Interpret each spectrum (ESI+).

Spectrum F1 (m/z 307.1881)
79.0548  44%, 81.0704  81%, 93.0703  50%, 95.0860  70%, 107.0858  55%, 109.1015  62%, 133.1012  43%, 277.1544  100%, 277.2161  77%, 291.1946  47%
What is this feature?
Fragments with one fitting formula: 109.1015 C8H13+, 107.0858 C8H11+, 95.0860 C7H11+, 93.0703 C7H9+, 81.0704 C6H9+, 79.0548 C6H7+. Retention 11.1 min.

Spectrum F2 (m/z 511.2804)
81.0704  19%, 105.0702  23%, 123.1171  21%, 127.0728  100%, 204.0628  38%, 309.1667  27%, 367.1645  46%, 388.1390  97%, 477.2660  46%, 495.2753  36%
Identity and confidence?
Ion formula C29H39N2O6+; adduct and structure open. This scan alone may not settle the call. Retention 11.7 min.

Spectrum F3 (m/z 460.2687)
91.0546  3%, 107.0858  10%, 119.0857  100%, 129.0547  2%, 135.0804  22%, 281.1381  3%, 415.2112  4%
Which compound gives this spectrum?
Candidate ion formulas, none certain: C26H38NO6+, score 0.79. Under C26H38NO6+: main product ions: 415.2112 C24H31O6+, 135.0804 C9H11O+, 119.0857 C9H11+, 107.0858 C8H11+. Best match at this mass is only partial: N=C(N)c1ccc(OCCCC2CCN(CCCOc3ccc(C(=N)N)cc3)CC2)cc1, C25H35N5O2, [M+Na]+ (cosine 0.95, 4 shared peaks). Retention 11.2 min.

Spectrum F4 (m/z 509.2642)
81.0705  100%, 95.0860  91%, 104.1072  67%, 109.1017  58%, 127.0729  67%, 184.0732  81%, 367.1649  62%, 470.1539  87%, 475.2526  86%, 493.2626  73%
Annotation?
Fragments with one fitting formula: 109.1017 C8H13+, 104.1072 C5H14NO+, 95.0860 C7H11+, 81.0705 C6H9+. Commonly read as 104.1072 (choline), though other structures fit. Retention 11.2 min.

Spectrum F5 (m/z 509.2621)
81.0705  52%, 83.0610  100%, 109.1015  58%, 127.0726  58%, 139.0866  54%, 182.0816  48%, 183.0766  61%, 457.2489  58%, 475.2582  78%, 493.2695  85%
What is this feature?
Fragments with one fitting formula: 139.0866 C7H11N2O+, 109.1015 C8H13+, 83.0610 C4H7N2+, 81.0705 C6H9+. Retention 11.3 min.

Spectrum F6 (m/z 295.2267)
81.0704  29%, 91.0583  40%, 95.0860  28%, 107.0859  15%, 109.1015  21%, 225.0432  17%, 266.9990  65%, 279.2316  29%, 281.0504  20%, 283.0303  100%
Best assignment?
C18H31O3+; most likely C18H30O3 as [M+H]+. No structure assigned. Much of the strong signal is not assigned to this ion. Retention 11.5 min.

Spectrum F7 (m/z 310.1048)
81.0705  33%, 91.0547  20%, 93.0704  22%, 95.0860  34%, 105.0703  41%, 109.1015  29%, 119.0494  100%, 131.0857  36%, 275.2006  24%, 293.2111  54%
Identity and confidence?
Best ion formula, uncertain: C16H17NNaO4+. This ion alone may not settle the call. Retention 10.8 min.
Fragment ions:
  81.0705: C6H9+
  91.0547: C7H7+
  93.0704: C7H9+
  95.0860: C7H11+
  105.0703: C8H9+
  109.1015: C8H13+
  119.0494: C8H7O+
  131.0857: C10H11+

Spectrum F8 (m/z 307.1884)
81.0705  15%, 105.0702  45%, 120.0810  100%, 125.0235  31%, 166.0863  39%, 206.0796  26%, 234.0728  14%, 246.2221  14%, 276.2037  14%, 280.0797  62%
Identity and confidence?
Fragments with one fitting formula: 120.0810 C8H10N+, 105.0702 C8H9+, 81.0705 C6H9+. Commonly read as 120.0810 (phenylalanine immonium), though other structures fit. Retention 11.1 min.

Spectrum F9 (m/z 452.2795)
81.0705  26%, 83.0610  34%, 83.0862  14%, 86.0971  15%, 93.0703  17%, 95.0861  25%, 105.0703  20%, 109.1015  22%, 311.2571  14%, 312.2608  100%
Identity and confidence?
Fragments with one fitting formula: 109.1015 C8H13+, 105.0703 C8H9+, 95.0861 C7H11+, 93.0703 C7H9+, 86.0971 C5H12N+, 83.0862 C6H11+, 83.0610 C4H7N2+, 81.0705 C6H9+. Retention 11.5 min.

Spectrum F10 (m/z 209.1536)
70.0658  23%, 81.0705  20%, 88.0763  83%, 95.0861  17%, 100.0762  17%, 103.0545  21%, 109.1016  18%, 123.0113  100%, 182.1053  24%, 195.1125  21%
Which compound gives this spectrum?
Fragments with one fitting formula: 109.1016 C8H13+, 95.0861 C7H11+, 81.0705 C6H9+. Retention 11.7 min.

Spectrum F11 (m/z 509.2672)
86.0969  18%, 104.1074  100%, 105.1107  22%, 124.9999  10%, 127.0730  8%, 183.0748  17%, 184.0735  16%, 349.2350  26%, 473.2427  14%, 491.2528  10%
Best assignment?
Fragments with one fitting formula: 104.1074 C5H14NO+, 86.0969 C5H12N+. Commonly read as 104.1074 (choline), though other structures fit. Retention 11.5 min.

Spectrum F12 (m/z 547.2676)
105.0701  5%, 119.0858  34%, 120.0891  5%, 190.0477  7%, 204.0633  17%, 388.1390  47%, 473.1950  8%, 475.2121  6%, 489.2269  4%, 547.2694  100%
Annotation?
Fragments with one fitting formula: 119.0858 C9H11+, 105.0701 C8H9+. Retention 11.2 min.

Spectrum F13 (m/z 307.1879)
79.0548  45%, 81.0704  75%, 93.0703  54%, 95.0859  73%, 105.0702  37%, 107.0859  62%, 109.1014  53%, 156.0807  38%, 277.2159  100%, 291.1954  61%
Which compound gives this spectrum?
C16H28NaO4+; most likely C16H28O4 as [M+Na]+. No structure assigned. This scan alone may not settle the call. Retention 11.2 min.
Fragment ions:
  79.0548: C6H7+
  81.0704: C6H9+
  93.0703: C7H9+
  95.0859: C7H11+
  105.0702: C8H9+
  107.0859: C8H11+
  109.1014: C8H13+

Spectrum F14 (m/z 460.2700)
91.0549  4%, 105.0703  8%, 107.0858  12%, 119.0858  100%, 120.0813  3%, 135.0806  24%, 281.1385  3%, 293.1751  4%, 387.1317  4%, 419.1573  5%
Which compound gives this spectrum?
Candidate ion formulas, none certain: C26H38NO6+, score 0.66. Under C26H38NO6+: fragments: 135.0806 C9H11O+, 119.0858 C9H11+, 107.0858 C8H11+, 105.0703 C8H9+, 91.0549 C7H7+. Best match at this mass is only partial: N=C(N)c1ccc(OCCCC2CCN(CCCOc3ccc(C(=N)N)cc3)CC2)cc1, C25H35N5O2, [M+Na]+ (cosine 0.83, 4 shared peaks). Retention 11.3 min.

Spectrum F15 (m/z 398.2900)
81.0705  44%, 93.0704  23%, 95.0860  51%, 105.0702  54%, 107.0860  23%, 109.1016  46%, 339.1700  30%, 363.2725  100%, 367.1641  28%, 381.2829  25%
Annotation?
C22H40NO5+; most likely C22H39NO5 as [M+H]+. No structure assigned. This scan alone may not settle the call. Retention 11.9 min.
Fragment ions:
  81.0705: C6H9+
  93.0704: C7H9+
  95.0860: C7H11+
  105.0702: C8H9+
  107.0860: C8H11+
  109.1016: C8H13+

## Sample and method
Organism listed for the study: Streptomyces
Acquired on: Q Exactive
Study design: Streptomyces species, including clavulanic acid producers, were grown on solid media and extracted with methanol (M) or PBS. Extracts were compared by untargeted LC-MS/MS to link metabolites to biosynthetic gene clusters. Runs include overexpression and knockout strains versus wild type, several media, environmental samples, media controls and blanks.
Sample: extract: methanol
Data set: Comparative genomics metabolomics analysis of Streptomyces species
